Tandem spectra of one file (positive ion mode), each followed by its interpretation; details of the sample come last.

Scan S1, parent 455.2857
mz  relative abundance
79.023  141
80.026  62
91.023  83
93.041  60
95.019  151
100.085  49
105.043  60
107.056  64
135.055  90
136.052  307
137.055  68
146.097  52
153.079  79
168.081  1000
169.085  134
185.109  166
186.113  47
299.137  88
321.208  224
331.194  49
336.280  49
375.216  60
Low-mass fragments fit 168.081 C12H10N+, 146.097 C10H12N+. RT 58 s.

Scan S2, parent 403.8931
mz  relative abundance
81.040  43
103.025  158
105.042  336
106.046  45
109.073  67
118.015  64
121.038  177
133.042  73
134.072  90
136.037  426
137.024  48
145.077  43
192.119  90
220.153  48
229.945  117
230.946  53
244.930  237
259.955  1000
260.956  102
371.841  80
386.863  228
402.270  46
Reads as inorganic or metal-containing ion. Estimated probability 0.80. RT 20 s.

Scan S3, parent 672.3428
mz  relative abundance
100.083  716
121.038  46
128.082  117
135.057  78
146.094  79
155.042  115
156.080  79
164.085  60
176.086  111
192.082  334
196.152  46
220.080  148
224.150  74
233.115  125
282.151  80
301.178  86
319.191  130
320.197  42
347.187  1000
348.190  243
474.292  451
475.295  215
Low-mass fragments fit 156.080 C11H10N+, 128.082 C5H10N3O+. RT 29 s.

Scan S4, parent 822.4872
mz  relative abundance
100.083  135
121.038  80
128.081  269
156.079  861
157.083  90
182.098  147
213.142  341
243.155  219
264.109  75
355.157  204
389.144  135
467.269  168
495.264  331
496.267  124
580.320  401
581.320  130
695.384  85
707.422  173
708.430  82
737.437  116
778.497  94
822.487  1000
Neutral losses: CO2 to 778.497. Low-mass fragments fit 128.081 C5H10N3O+. RT 251 s.

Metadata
Organism or sample type: Moorena bouillonii
MS platform: impact HD
Sample metadata: shrimp association: shrimp; latitude and longitude as deposited: 13.27 N, 144.66 E; material: cyanobacterial biomass; setting: Guam; extract: dichloromethane-methanol (2:1)
Dataset: Moorena bouillonii extracts
MassIVE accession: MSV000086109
